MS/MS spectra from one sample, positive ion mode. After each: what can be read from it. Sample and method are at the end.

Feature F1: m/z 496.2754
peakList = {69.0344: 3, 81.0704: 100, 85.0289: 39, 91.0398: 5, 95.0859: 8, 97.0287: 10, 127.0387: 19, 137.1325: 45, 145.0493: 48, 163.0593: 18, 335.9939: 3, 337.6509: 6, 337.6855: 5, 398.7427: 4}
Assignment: [M+NH4]+ of C22H38O11; a weak lead is Jasminoside N, CC(C)=CCCC(C)=CCOC1OC(COC2OC(CO)C(O)C(O)C2O)C(O)C(O)C1O or something close to it. Class: Prenol lipids. Estimated probability 0.51. tR 5.1 min.
Annotated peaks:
  81.0704: C6H9+
  85.0289: C4H5O2+
  91.0398: C3H7O3+
  95.0859: C7H11+
  97.0287: C5H5O2+
  127.0387: C6H7O3+
  137.1325: C10H17+
  145.0493: C6H9O4+
  163.0593: C6H11O5+
Chance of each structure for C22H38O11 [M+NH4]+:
  Jasminoside N, CC(C)=CCCC(C)=CCOC1OC(COC2OC(CO)C(O)C(O)C2O)C(O)C(O)C1O, p=12%
  C=CC(C)(CCC=C(C)C)OC1OC(CO)C(OC2OC(CO)C(O)C(O)C2O)C(O)C1O, p=9%
  CC(C)=CCCC(C)=CCOC1OC(CO)C(OC2OC(CO)C(O)C(O)C2O)C(O)C1O, p=6%
  C=CC(C)(CCC=C(C)C)OC1OC(COC2OC(CO)C(O)C(O)C2O)C(O)C(O)C1O (in silico), p=3%
  not listed, p=70%

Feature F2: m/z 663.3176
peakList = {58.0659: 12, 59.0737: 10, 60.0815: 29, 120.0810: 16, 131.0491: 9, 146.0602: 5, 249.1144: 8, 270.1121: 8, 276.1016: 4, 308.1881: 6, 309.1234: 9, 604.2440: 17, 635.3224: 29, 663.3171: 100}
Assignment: Best ion formula, uncertain: C39H43N4O6+. Estimated probability 0.70. tR 5.2 min.
Annotated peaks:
  58.0659: C3H8N+
  60.0815: C3H10N+
  120.0810: C8H10N+
  131.0491: C9H7O+
  146.0602: C9H8NO+
  249.1144: C15H13N4+
  270.1121: C16H16NO3+
  276.1016: C18H14NO2+
  308.1881: C20H24N2O+•
  309.1234: C18H17N2O3+
  604.2440: C36H34N3O6+ (loss of C3H9N)
  635.3224: C38H43N4O5+ (loss of CO)
  663.3171: C39H43N4O6+ (precursor)
Chance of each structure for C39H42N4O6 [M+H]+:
  C[N+](C)(C)C(Cc1ccccc1)C(=O)NC1C(O)=NC(Cc2ccccc2)C(O)=NC(C(=O)[O-])Cc2ccc(cc2)OC1c1ccccc1 (in silico), p=15%
  not listed, p=85%

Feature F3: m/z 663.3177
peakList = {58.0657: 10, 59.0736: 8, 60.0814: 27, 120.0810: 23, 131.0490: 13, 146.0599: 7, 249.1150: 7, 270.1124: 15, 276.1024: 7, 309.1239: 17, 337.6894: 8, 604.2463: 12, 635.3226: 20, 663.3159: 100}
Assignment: Best ion formula, uncertain: C39H43N4O6+. Estimated probability 0.70. tR 5.2 min.
Annotated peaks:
  58.0657: C3H8N+
  60.0814: C3H10N+
  120.0810: C8H10N+
  131.0490: C9H7O+
  146.0599: C9H8NO+
  270.1124: C16H16NO3+
  276.1024: C18H14NO2+
  309.1239: C18H17N2O3+
  604.2463: C36H34N3O6+ (loss of C3H9N)
  635.3226: C38H43N4O5+ (loss of CO)
  663.3159: C39H43N4O6+ (precursor)
Chance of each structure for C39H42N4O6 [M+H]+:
  C[N+](C)(C)C(Cc1ccccc1)C(=O)NC1C(O)=NC(Cc2ccccc2)C(O)=NC(C(=O)[O-])Cc2ccc(cc2)OC1c1ccccc1 (in silico), p=15%
  not listed, p=85%

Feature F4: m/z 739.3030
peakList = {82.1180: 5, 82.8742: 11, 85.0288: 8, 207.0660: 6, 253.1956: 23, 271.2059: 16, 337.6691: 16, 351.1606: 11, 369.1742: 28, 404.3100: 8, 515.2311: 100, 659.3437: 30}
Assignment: Best ion formula, uncertain: C33H55O14S2+. Estimated probability 0.55. tR 5.2 min.
Annotated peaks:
  85.0288: C4H5O2+
  207.0660: C11H11O4+
  253.1956: C19H25+
  271.2059: C19H27O+
  351.1606: C22H23O4+
  515.2311: C25H39O9S+
  659.3437: C33H55O11S+ (loss of SO3)

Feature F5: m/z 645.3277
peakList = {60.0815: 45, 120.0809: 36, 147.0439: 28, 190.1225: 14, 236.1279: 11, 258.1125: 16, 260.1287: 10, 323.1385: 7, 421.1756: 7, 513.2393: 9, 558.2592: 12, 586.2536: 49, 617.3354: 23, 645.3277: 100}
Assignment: Precursor loses CO to 617.3354, C3H9N to 586.2536. Fragments with one fitting formula: 120.0809 C8H10N+, 60.0815 C3H10N+. Often a marker: 120.0809 (phenylalanine immonium); isomers are possible. tR 4.9 min.

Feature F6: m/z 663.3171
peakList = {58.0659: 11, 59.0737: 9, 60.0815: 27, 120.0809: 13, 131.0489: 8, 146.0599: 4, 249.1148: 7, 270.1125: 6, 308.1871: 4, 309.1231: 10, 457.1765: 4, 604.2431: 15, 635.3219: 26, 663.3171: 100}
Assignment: Best ion formula, uncertain: C39H43N4O6+. Estimated probability 0.70. tR 5.2 min.
Annotated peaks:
  58.0659: C3H8N+
  60.0815: C3H10N+
  120.0809: C8H10N+
  131.0489: C9H7O+
  146.0599: C9H8NO+
  270.1125: C16H16NO3+
  308.1871: C17H26NO4+
  309.1231: C18H17N2O3+
  457.1765: C27H25N2O5+
  604.2431: C36H34N3O6+ (loss of C3H9N)
  635.3219: C38H43N4O5+ (loss of CO)
  663.3171: C39H43N4O6+ (precursor)
Chance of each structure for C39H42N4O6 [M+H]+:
  C[N+](C)(C)C(Cc1ccccc1)C(=O)NC1C(O)=NC(Cc2ccccc2)C(O)=NC(C(=O)[O-])Cc2ccc(cc2)OC1c1ccccc1 (in silico), p=15%
  not listed, p=85%

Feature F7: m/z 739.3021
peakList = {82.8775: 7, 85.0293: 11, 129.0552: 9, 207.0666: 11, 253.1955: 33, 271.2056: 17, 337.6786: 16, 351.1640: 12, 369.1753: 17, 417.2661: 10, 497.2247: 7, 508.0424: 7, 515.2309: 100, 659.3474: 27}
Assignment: Best ion formula, uncertain: C33H55O14S2+. Estimated probability 0.55. tR 5.2 min.
Annotated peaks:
  85.0293: C4H5O2+
  129.0552: C6H9O3+
  253.1955: C19H25+
  271.2056: C19H27O+
  515.2309: C25H39O9S+
  659.3474: C33H55O11S+ (loss of SO3)

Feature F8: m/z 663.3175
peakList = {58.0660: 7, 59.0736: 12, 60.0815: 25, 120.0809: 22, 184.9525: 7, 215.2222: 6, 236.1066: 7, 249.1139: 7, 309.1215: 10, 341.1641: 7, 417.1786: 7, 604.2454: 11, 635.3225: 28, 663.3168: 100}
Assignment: Best ion formula, uncertain: C39H43N4O6+. Estimated probability 0.70. tR 5.0 min.
Annotated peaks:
  58.0660: C3H8N+
  60.0815: C3H10N+
  120.0809: C8H10N+
  215.2222: C11H27N4+
  236.1066: C16H14NO+
  249.1139: C15H13N4+
  309.1215: C15H19NO6+•
  341.1641: C23H21N2O+
  417.1786: C20H25N4O6+
  604.2454: C36H34N3O6+ (loss of C3H9N)
  635.3225: C38H43N4O5+ (loss of CO)
  663.3168: C39H43N4O6+ (precursor)
Chance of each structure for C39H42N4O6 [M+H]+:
  C[N+](C)(C)C(Cc1ccccc1)C(=O)NC1C(O)=NC(Cc2ccccc2)C(O)=NC(C(=O)[O-])Cc2ccc(cc2)OC1c1ccccc1 (in silico), p=15%
  not listed, p=85%

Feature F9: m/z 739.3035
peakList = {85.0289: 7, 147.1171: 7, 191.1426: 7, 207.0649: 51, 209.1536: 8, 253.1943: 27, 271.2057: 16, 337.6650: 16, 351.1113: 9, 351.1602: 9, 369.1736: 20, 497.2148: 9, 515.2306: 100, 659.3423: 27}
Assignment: Best ion formula, uncertain: C33H55O14S2+. Estimated probability 0.55. tR 5.3 min.
Annotated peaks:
  85.0289: C4H5O2+
  147.1171: C11H15+
  191.1426: C13H19O+
  207.0649: C11H11O4+
  209.1536: C13H21O2+
  253.1943: C19H25+
  271.2057: C19H27O+
  351.1113: C14H23O8S+
  351.1602: C22H23O4+
  369.1736: C19H29O5S+
  515.2306: C25H39O9S+

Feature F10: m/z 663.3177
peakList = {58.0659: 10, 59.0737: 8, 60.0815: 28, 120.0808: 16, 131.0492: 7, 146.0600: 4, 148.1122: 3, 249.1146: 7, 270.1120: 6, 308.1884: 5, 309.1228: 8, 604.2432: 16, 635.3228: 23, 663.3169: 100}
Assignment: Best ion formula, uncertain: C39H43N4O6+. Estimated probability 0.70. tR 5.2 min.
Annotated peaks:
  58.0659: C3H8N+
  60.0815: C3H10N+
  120.0808: C8H10N+
  131.0492: C9H7O+
  146.0600: C9H8NO+
  148.1122: C10H14N+
  249.1146: C15H13N4+
  270.1120: C16H16NO3+
  308.1884: C20H24N2O+•
  309.1228: C18H17N2O3+
  604.2432: C36H34N3O6+ (loss of C3H9N)
  635.3228: C38H43N4O5+ (loss of CO)
  663.3169: C39H43N4O6+ (precursor)
Chance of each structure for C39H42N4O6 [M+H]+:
  C[N+](C)(C)C(Cc1ccccc1)C(=O)NC1C(O)=NC(Cc2ccccc2)C(O)=NC(C(=O)[O-])Cc2ccc(cc2)OC1c1ccccc1 (in silico), p=15%
  not listed, p=85%

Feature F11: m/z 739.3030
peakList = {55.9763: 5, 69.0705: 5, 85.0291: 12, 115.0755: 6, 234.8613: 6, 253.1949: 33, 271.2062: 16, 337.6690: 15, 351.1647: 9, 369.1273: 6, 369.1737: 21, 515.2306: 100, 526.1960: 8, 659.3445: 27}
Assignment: Best ion formula, uncertain: C33H55O14S2+. Estimated probability 0.55. tR 5.2 min.
Annotated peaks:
  69.0705: C5H9+
  85.0291: C4H5O2+
  115.0755: C6H11O2+
  253.1949: C19H25+
  271.2062: C19H27O+
  369.1273: C28H17O+
  369.1737: C19H29O5S+
  515.2306: C25H39O9S+
  659.3445: C33H55O11S+ (loss of SO3)

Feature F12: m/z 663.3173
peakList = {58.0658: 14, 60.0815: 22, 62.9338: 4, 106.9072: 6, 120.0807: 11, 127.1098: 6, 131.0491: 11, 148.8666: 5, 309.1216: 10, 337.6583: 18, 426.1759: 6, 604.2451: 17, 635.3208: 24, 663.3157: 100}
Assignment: Precursor loses CO to 635.3208, C3H9N to 604.2451. Fragments with one fitting formula: 120.0807 C8H10N+, 60.0815 C3H10N+, 58.0658 C3H8N+. Often a marker: 120.0807 (phenylalanine immonium); isomers are possible. tR 5.1 min.

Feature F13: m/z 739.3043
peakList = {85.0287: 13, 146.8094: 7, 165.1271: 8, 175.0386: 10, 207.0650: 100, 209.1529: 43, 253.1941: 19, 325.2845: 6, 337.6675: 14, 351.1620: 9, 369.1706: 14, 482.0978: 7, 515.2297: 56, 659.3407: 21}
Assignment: Precursor loses HPO3 to 659.3407. Fragments with one fitting formula: 85.0287 C4H5O2+. tR 5.1 min.

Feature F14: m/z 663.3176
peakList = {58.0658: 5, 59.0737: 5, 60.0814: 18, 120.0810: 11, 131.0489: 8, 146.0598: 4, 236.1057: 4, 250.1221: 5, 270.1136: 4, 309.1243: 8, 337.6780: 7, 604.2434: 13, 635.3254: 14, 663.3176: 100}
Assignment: Precursor loses CO to 635.3254, C3H9N to 604.2434. Fragments with one fitting formula: 120.0810 C8H10N+, 60.0814 C3H10N+, 58.0658 C3H8N+. Often a marker: 120.0810 (phenylalanine immonium); isomers are possible. tR 5.2 min.

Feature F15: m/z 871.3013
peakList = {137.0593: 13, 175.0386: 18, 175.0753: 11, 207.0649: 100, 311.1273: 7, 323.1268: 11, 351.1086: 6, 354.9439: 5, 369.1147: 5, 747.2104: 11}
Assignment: Best ion formula, uncertain: C43H51O19+. Estimated probability 0.73. tR 5.0 min.
Annotated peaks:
  137.0593: C8H9O2+
  175.0386: C10H7O3+
  175.0753: C11H11O2+
  207.0649: C11H11O4+
  311.1273: C19H19O4+
  323.1268: C20H19O4+
  351.1086: C17H19O8+
  747.2104: C35H39O18+

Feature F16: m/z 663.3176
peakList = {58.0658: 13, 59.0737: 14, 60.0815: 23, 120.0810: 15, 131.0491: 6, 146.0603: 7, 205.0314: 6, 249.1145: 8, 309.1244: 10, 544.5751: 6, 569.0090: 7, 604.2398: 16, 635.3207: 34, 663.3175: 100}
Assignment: Best ion formula, uncertain: C39H43N4O6+. Estimated probability 0.70. tR 5.1 min.
Annotated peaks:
  58.0658: C3H8N+
  60.0815: C3H10N+
  120.0810: C8H10N+
  131.0491: C9H7O+
  146.0603: C9H8NO+
  249.1145: C15H13N4+
  309.1244: C18H17N2O3+
  635.3207: C38H43N4O5+ (loss of CO)
  663.3175: C39H43N4O6+ (precursor)
Chance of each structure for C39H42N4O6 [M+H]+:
  C[N+](C)(C)C(Cc1ccccc1)C(=O)NC1C(O)=NC(Cc2ccccc2)C(O)=NC(C(=O)[O-])Cc2ccc(cc2)OC1c1ccccc1 (in silico), p=15%
  not listed, p=85%

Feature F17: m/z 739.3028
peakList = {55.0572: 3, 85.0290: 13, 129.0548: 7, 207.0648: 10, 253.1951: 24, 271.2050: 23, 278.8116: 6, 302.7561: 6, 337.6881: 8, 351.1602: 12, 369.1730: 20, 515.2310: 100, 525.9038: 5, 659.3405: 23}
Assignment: Best ion formula, uncertain: C33H55O14S2+. Estimated probability 0.55. tR 5.2 min.
Annotated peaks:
  85.0290: C4H5O2+
  129.0548: C6H9O3+
  207.0648: C11H11O4+
  253.1951: C19H25+
  271.2050: C19H27O+
  351.1602: C22H23O4+
  369.1730: C19H29O5S+
  515.2310: C25H39O9S+

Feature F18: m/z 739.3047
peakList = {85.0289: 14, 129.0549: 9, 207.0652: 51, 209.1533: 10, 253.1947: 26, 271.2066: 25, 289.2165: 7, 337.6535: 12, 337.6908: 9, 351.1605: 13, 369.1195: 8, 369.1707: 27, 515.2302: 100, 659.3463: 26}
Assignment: Best ion formula, uncertain: C33H55O14S2+. Estimated probability 0.55. tR 5.3 min.
Annotated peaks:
  85.0289: C4H5O2+
  129.0549: C6H9O3+
  207.0652: C11H11O4+
  209.1533: C13H21O2+
  253.1947: C19H25+
  271.2066: C19H27O+
  289.2165: C19H29O2+
  351.1605: C22H23O4+
  515.2302: C25H39O9S+
  659.3463: C33H55O11S+ (loss of SO3)

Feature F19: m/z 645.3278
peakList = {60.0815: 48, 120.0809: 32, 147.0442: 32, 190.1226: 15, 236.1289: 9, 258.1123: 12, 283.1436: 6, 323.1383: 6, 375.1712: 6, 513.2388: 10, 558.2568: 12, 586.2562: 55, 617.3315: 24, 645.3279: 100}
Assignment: Precursor loses CO to 617.3315, C3H9N to 586.2562. Fragments with one fitting formula: 120.0809 C8H10N+, 60.0815 C3H10N+. Often a marker: 120.0809 (phenylalanine immonium); isomers are possible. tR 4.9 min.

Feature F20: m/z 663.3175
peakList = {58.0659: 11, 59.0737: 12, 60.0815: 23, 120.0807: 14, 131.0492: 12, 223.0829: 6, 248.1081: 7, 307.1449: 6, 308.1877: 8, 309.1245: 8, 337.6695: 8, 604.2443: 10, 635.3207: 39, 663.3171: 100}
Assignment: Best ion formula, uncertain: C39H43N4O6+. Estimated probability 0.70. tR 5.1 min.
Annotated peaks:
  58.0659: C3H8N+
  60.0815: C3H10N+
  120.0807: C8H10N+
  131.0492: C9H7O+
  223.0829: C9H11N4O3+
  248.1081: C17H14NO+
  307.1449: C19H19N2O2+
  308.1877: C20H24N2O+•
  309.1245: C18H17N2O3+
  604.2443: C36H34N3O6+ (loss of C3H9N)
  635.3207: C38H43N4O5+ (loss of CO)
  663.3171: C39H43N4O6+ (precursor)
Chance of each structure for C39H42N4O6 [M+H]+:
  C[N+](C)(C)C(Cc1ccccc1)C(=O)NC1C(O)=NC(Cc2ccccc2)C(O)=NC(C(=O)[O-])Cc2ccc(cc2)OC1c1ccccc1 (in silico), p=15%
  not listed, p=85%

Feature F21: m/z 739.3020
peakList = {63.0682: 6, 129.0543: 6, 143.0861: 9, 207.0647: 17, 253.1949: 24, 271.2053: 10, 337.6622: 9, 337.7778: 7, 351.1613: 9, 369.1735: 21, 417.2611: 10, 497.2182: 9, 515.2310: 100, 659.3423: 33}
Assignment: Best ion formula, uncertain: C33H55O14S2+. Estimated probability 0.55. tR 5.2 min.
Annotated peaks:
  129.0543: C6H9O3+
  143.0861: C11H11+
  207.0647: C11H11O4+
  253.1949: C19H25+
  271.2053: C19H27O+
  369.1735: C19H29O5S+
  497.2182: C25H37O8S+
  515.2310: C25H39O9S+

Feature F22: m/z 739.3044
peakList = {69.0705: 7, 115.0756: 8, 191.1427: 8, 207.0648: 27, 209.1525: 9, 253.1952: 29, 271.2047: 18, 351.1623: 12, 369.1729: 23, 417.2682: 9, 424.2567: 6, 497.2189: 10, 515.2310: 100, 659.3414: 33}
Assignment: Best ion formula, uncertain: C33H55O14S2+. Estimated probability 0.55. tR 5.3 min.
Annotated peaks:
  69.0705: C5H9+
  115.0756: C6H11O2+
  191.1427: C13H19O+
  207.0648: C11H11O4+
  253.1952: C19H25+
  271.2047: C19H27O+
  351.1623: C19H27O4S+
  369.1729: C19H29O5S+
  417.2682: C22H41O5S+
  497.2189: C25H37O8S+
  515.2310: C25H39O9S+

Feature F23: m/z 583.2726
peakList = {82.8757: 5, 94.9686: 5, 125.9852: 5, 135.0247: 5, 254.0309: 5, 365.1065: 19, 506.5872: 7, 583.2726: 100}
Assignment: Ion formula C27H44NaO12+; adduct and structure open. This scan alone may not settle the call. tR 5.0 min.

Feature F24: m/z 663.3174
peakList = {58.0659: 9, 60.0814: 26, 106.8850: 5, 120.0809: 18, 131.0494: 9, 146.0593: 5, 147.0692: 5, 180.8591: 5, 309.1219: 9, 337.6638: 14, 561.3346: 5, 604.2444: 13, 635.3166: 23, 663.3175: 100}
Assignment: Precursor loses C3H9N to 604.2444. Fragments with one fitting formula: 120.0809 C8H10N+, 60.0814 C3H10N+, 58.0659 C3H8N+. Often a marker: 120.0809 (phenylalanine immonium); isomers are possible. tR 5.1 min.

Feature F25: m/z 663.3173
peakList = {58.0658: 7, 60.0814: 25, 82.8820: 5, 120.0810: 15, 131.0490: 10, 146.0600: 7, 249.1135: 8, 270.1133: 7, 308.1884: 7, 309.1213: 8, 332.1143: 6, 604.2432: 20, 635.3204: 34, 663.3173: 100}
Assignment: Best ion formula, uncertain: C39H43N4O6+. Estimated probability 0.70. tR 5.1 min.
Annotated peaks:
  58.0658: C3H8N+
  60.0814: C3H10N+
  120.0810: C8H10N+
  131.0490: C9H7O+
  146.0600: C9H8NO+
  270.1133: C16H16NO3+
  308.1884: C20H24N2O+•
  309.1213: C15H19NO6+•
  332.1143: C17H18NO6+
  604.2432: C36H34N3O6+ (loss of C3H9N)
  635.3204: C38H43N4O5+ (loss of CO)
  663.3173: C39H43N4O6+ (precursor)
Chance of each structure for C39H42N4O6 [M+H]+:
  C[N+](C)(C)C(Cc1ccccc1)C(=O)NC1C(O)=NC(Cc2ccccc2)C(O)=NC(C(=O)[O-])Cc2ccc(cc2)OC1c1ccccc1 (in silico), p=15%
  not listed, p=85%

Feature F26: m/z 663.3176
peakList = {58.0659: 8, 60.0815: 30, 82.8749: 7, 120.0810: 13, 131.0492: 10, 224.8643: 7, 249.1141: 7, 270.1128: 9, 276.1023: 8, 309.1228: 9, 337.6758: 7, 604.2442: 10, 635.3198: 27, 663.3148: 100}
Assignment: Precursor loses C3H9N to 604.2442. Fragments with one fitting formula: 120.0810 C8H10N+, 60.0815 C3H10N+, 58.0659 C3H8N+. Often a marker: 120.0810 (phenylalanine immonium); isomers are possible. tR 5.0 min.

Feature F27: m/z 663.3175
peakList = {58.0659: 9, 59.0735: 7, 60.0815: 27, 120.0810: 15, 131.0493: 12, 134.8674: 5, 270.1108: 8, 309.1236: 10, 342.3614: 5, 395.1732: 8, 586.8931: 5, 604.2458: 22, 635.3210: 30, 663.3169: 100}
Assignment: Best ion formula, uncertain: C39H43N4O6+. Estimated probability 0.70. tR 5.1 min.
Annotated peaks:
  58.0659: C3H8N+
  60.0815: C3H10N+
  120.0810: C8H10N+
  131.0493: C9H7O+
  309.1236: C18H17N2O3+
  604.2458: C36H34N3O6+ (loss of C3H9N)
  635.3210: C38H43N4O5+ (loss of CO)
  663.3169: C39H43N4O6+ (precursor)
Chance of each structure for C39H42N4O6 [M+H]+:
  C[N+](C)(C)C(Cc1ccccc1)C(=O)NC1C(O)=NC(Cc2ccccc2)C(O)=NC(C(=O)[O-])Cc2ccc(cc2)OC1c1ccccc1 (in silico), p=15%
  not listed, p=85%

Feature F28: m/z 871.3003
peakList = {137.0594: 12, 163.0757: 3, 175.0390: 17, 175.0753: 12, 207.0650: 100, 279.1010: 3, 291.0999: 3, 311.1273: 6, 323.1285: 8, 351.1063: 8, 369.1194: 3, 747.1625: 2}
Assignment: Best ion formula, uncertain: C43H51O19+. Estimated probability 0.73. tR 4.9 min.
Annotated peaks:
  137.0594: C8H9O2+
  175.0390: C10H7O3+
  175.0753: C11H11O2+
  207.0650: C11H11O4+
  311.1273: C19H19O4+
  323.1285: C20H19O4+
  351.1063: C17H19O8+

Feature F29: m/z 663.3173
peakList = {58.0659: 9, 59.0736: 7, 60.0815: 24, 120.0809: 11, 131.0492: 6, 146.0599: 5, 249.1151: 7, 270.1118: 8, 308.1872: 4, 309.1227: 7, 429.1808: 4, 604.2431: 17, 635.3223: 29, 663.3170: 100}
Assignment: Best ion formula, uncertain: C39H43N4O6+. Estimated probability 0.70. tR 5.2 min.
Annotated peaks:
  58.0659: C3H8N+
  60.0815: C3H10N+
  120.0809: C8H10N+
  131.0492: C9H7O+
  146.0599: C9H8NO+
  249.1151: C17H15NO+•
  270.1118: C16H16NO3+
  308.1872: C17H26NO4+
  309.1227: C18H17N2O3+
  429.1808: C26H25N2O4+
  604.2431: C36H34N3O6+ (loss of C3H9N)
  635.3223: C38H43N4O5+ (loss of CO)
  663.3170: C39H43N4O6+ (precursor)
Chance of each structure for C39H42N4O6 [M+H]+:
  C[N+](C)(C)C(Cc1ccccc1)C(=O)NC1C(O)=NC(Cc2ccccc2)C(O)=NC(C(=O)[O-])Cc2ccc(cc2)OC1c1ccccc1 (in silico), p=15%
  not listed, p=85%

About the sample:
Organism: Squamellaria kajewskii
Instrument: Orbitrap Fusion
Setting: botanical garden, adult live plants
Material: stem
Title: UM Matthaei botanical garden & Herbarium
Keywords: Plant peptides
MassIVE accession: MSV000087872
